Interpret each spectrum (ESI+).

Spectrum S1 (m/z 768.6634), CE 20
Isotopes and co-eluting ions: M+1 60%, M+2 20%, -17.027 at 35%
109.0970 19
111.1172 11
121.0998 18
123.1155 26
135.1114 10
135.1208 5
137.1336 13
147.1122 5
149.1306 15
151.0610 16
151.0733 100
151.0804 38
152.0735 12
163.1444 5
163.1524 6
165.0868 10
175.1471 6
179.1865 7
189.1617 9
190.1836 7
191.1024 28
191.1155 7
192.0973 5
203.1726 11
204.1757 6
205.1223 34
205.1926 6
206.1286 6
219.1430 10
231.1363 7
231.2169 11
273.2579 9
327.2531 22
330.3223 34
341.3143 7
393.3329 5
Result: The ion is C53H86NO2+. A better scan would help confirm this. Some main peaks are unassigned, so the spectrum may be mixed. Eluted at 7.2 min.

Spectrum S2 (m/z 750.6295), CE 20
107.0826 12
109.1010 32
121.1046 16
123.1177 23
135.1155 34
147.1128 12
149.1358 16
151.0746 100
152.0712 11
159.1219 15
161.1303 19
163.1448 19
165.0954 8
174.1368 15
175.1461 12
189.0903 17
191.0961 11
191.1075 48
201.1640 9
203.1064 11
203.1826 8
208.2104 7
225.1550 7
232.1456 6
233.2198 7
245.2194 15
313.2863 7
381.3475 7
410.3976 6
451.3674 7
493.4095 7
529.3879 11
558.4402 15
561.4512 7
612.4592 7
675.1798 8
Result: By mass alone: 152.0712 C8H10NO2+, 123.1177 C9H15+, 109.1010 C8H13+. Eluted at 7.1 min.

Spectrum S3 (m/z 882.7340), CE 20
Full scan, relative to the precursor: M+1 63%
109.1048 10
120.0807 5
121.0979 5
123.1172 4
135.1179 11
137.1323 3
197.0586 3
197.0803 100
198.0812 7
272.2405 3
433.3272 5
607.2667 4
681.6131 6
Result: Tentatively Ubiquinol, COc1c(O)c(C)c(CC=C(C)CCC=C(C)CCC=C(C)CCC=C(C)CCC=C(C)CCC=C(C)CCC=C(C)CCC=C(C)CCC=C(C)CCC=C(C)C)c(O)c1OC (C59H92O4, [M+NH4]+). Eluted at 7.2 min.
Fragment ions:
- 123.1172 C9H15+
- 197.0803 C10H13O4+
- 681.6131 C46H81O3+
Candidates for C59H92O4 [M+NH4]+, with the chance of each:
- Ubiquinol, COc1c(O)c(C)c(CC=C(C)CCC=C(C)CCC=C(C)CCC=C(C)CCC=C(C)CCC=C(C)CCC=C(C)CCC=C(C)CCC=C(C)CCC=C(C)C)c(O)c1OC (0.69)
- other (0.31)

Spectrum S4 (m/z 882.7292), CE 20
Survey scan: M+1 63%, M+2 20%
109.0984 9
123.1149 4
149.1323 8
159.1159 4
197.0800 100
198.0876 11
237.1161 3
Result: [M+NH4]+ of C59H92O4, probably Ubiquinol, COc1c(O)c(C)c(CC=C(C)CCC=C(C)CCC=C(C)CCC=C(C)CCC=C(C)CCC=C(C)CCC=C(C)CCC=C(C)CCC=C(C)CCC=C(C)C)c(O)c1OC. Eluted at 7.2 min.
Fragment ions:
- 149.1323 C11H17+
- 197.0800 C10H13O4+ (piece *Cc1c(C)c(O)c(OC)c(OC)c1O)
- 198.0876 C10H14O4+•
Candidates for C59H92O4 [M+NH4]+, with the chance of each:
- Ubiquinol, COc1c(O)c(C)c(CC=C(C)CCC=C(C)CCC=C(C)CCC=C(C)CCC=C(C)CCC=C(C)CCC=C(C)CCC=C(C)CCC=C(C)CCC=C(C)C)c(O)c1OC (0.70)
- other (0.30)

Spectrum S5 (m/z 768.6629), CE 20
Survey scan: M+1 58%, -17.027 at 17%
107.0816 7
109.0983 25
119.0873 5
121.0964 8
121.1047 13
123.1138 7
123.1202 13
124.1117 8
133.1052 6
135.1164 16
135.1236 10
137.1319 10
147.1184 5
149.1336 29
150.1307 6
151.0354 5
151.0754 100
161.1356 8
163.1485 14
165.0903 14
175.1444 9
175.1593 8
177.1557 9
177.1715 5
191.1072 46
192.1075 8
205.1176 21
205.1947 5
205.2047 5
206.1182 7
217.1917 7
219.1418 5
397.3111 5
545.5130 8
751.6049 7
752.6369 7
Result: Likely formula C53H82O2 ([M+NH4]+, ion C53H86NO2+). Class: Prenol lipids. Eluted at 7.1 min.
Fragment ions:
- 137.1319 C10H17+
- 149.1336 C11H17+
- 151.0754 C9H11O2+
- 163.1485 C12H19+
- 165.0903 C10H13O2+
- 191.1072 C12H15O2+
- 205.1947 C15H25+
- 397.3111 C27H41O2+
- 752.6369 C52H82NO2+ (loss of CH4)
Candidates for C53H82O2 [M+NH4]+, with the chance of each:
- plastochromanol 8, CC(C)=CCCC(C)=CCCC(C)=CCCC(C)=CCCC(C)=CCCC(C)=CCCC(C)=CCCC(C)=CCCC1(C)CCc2cc(O)c(C)c(C)c2O1 (0.14)
- plastoquinol-9, CC(C)=CCCC(C)=CCCC(C)=CCCC(C)=CCCC(C)=CCCC(C)=CCCC(C)=CCCC(C)=CCCC(C)=CCc1cc(O)c(C)c(C)c1O (0.12)
- other (0.74)

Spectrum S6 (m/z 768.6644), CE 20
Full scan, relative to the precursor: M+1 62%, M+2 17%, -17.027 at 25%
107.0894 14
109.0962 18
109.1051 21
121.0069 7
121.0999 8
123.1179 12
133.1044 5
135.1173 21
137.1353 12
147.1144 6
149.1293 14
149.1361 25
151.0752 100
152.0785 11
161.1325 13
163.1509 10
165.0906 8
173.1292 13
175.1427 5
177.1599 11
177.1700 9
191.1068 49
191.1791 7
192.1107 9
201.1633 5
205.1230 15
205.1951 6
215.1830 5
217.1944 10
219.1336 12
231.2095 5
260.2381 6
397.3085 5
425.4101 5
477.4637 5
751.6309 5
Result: Best ion formula, uncertain: C53H86NO2+. A better scan would help confirm this. Eluted at 7.2 min.
Fragment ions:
- 123.1179 C9H15+
- 151.0752 C9H11O2+
- 161.1325 C12H17+
- 165.0906 C10H13O2+
- 191.1068 C12H15O2+
- 191.1791 C14H23+
- 201.1633 C15H21+
- 205.1230 C13H17O2+
- 205.1951 C15H25+
- 217.1944 C16H25+
- 231.2095 C17H27+
- 260.2381 C18H30N+
- 397.3085 C27H41O2+
- 477.4637 C32H61O2+

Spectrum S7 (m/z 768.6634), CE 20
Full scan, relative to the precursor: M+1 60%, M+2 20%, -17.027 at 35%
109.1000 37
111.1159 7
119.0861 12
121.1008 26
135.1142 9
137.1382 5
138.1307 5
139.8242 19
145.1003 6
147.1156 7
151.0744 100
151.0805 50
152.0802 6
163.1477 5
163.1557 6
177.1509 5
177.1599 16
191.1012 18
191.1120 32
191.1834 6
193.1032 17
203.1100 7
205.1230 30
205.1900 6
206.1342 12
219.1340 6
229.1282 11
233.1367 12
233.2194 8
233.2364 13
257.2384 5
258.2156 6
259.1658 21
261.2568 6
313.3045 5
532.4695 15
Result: Best ion formula, uncertain: C53H86NO2+. Some main peaks are unassigned, so the spectrum may be mixed. Eluted at 7.2 min.

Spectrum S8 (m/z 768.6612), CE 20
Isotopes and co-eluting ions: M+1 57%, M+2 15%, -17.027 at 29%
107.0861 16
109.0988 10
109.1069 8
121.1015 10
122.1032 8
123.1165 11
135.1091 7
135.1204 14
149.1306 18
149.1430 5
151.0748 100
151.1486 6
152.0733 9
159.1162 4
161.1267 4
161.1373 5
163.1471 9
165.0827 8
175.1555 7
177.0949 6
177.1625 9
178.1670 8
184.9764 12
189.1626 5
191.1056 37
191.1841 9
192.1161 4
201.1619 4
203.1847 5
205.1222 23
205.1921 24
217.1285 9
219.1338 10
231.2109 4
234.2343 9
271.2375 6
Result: Likely formula C53H82O2 ([M+NH4]+, ion C53H86NO2+). Class: Prenol lipids. Eluted at 7.2 min.
Fragment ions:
- 107.0861 C8H11+
- 123.1165 C9H15+
- 151.0748 C9H11O2+
- 151.1486 C11H19+
- 159.1162 C12H15+
- 163.1471 C12H19+
- 177.1625 C13H21+
- 189.1626 C14H21+
- 191.1056 C12H15O2+
- 205.1222 C13H17O2+
- 231.2109 C17H27+
Candidates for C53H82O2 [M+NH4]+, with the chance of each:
- plastochromanol 8, CC(C)=CCCC(C)=CCCC(C)=CCCC(C)=CCCC(C)=CCCC(C)=CCCC(C)=CCCC(C)=CCCC1(C)CCc2cc(O)c(C)c(C)c2O1 (0.14)
- plastoquinol-9, CC(C)=CCCC(C)=CCCC(C)=CCCC(C)=CCCC(C)=CCCC(C)=CCCC(C)=CCCC(C)=CCCC(C)=CCc1cc(O)c(C)c(C)c1O (0.12)
- other (0.74)

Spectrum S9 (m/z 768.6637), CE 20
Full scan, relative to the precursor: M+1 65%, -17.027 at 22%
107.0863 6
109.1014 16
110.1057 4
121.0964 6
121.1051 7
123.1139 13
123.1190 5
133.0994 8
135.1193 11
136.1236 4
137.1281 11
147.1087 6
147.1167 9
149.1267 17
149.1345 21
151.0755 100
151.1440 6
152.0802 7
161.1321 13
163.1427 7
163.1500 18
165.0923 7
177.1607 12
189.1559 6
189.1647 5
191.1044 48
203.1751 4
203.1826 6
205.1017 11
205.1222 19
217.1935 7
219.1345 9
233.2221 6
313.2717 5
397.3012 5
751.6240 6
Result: Best ion formula, uncertain: C53H86NO2+. A better scan would help confirm this. Eluted at 7.1 min.
Fragment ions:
- 107.0863 C8H11+
- 109.1014 C8H13+
- 147.1167 C11H15+
- 151.0755 C9H11O2+
- 161.1321 C12H17+
- 189.1647 C14H21+
- 205.1017 C16H13+
- 205.1222 C13H17O2+

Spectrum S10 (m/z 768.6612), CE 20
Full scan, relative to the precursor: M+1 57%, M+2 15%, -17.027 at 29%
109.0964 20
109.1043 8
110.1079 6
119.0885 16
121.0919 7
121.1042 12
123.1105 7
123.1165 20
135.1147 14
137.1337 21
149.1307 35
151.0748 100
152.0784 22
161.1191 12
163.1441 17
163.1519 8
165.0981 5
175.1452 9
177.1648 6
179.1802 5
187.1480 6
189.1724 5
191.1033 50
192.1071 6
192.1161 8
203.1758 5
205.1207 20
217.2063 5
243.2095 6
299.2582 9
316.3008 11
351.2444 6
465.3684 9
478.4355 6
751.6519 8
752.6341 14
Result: Best ion formula, uncertain: C53H86NO2+. A better scan would help confirm this. Eluted at 7.2 min.

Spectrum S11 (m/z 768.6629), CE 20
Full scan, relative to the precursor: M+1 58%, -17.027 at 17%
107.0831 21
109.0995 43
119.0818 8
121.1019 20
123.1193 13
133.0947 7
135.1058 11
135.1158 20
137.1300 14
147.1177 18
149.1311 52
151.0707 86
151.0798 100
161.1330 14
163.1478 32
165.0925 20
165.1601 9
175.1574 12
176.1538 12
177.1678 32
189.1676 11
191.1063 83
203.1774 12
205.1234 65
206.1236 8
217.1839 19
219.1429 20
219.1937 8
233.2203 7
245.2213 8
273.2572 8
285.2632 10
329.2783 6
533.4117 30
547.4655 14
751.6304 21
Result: The ion is C53H86NO2+. A better scan would help confirm this. Some main peaks are unassigned, so the spectrum may be mixed. Eluted at 7.1 min.

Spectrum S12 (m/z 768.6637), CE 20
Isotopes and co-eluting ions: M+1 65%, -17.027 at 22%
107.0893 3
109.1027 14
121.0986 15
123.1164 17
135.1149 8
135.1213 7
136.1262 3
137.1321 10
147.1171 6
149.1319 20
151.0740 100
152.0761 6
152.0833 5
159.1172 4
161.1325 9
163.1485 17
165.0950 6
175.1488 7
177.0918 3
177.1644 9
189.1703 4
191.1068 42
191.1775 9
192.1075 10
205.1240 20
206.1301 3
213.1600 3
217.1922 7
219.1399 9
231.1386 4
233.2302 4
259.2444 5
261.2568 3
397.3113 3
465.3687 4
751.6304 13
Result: Best ion formula, uncertain: C53H86NO2+. A better scan would help confirm this. Eluted at 7.1 min.

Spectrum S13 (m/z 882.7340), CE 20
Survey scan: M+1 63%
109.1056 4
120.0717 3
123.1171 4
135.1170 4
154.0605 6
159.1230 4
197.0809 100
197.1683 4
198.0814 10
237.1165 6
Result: Tentatively Ubiquinol, COc1c(O)c(C)c(CC=C(C)CCC=C(C)CCC=C(C)CCC=C(C)CCC=C(C)CCC=C(C)CCC=C(C)CCC=C(C)CCC=C(C)CCC=C(C)C)c(O)c1OC (C59H92O4, [M+NH4]+). Eluted at 7.2 min.
Fragment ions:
- 123.1171 C9H15+
- 197.0809 C10H13O4+
Candidates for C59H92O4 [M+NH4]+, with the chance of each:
- Ubiquinol, COc1c(O)c(C)c(CC=C(C)CCC=C(C)CCC=C(C)CCC=C(C)CCC=C(C)CCC=C(C)CCC=C(C)CCC=C(C)CCC=C(C)CCC=C(C)C)c(O)c1OC (0.70)
- other (0.30)

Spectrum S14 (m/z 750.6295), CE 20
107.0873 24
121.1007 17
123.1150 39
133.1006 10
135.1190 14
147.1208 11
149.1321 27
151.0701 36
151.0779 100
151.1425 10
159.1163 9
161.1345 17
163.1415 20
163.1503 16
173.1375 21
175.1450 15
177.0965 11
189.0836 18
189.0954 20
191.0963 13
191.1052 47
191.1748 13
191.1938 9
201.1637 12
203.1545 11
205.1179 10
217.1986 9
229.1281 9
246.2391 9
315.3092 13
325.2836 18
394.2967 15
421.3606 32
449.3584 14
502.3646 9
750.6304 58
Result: By mass alone: 159.1163 C12H15+, 149.1321 C11H17+. Eluted at 7.2 min.

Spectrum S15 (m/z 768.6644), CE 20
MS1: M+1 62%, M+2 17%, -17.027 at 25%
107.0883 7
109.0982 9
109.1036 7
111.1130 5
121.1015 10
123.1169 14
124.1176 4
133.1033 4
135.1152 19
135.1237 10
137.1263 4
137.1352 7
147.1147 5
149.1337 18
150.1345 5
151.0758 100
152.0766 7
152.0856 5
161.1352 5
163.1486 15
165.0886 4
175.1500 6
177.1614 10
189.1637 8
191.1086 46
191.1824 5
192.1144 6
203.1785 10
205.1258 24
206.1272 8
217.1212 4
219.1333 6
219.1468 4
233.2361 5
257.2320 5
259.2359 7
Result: Likely formula C53H82O2 ([M+NH4]+, ion C53H86NO2+). Class: Prenol lipids. A better scan would help confirm this. Eluted at 7.1 min.
Fragment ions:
- 123.1169 C9H15+
- 149.1337 C11H17+
- 151.0758 C9H11O2+
- 163.1486 C12H19+
- 189.1637 C14H21+
- 203.1785 C15H23+
- 217.1212 C14H17O2+
Candidates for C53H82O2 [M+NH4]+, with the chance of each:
- plastochromanol 8, CC(C)=CCCC(C)=CCCC(C)=CCCC(C)=CCCC(C)=CCCC(C)=CCCC(C)=CCCC(C)=CCCC1(C)CCc2cc(O)c(C)c(C)c2O1 (0.23)
- plastoquinol-9, CC(C)=CCCC(C)=CCCC(C)=CCCC(C)=CCCC(C)=CCCC(C)=CCCC(C)=CCCC(C)=CCCC(C)=CCc1cc(O)c(C)c(C)c1O (0.10)
- other (0.67)

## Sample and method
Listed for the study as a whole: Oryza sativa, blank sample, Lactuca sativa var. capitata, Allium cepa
Mass spectrometer: Waters Xevo G2 Q-Tof
Sample: growth med: soil (promix and vermiculite); tissue: leaf, stem; organism: Allium fistulosum; cultivar: Kujou futonegi
Project: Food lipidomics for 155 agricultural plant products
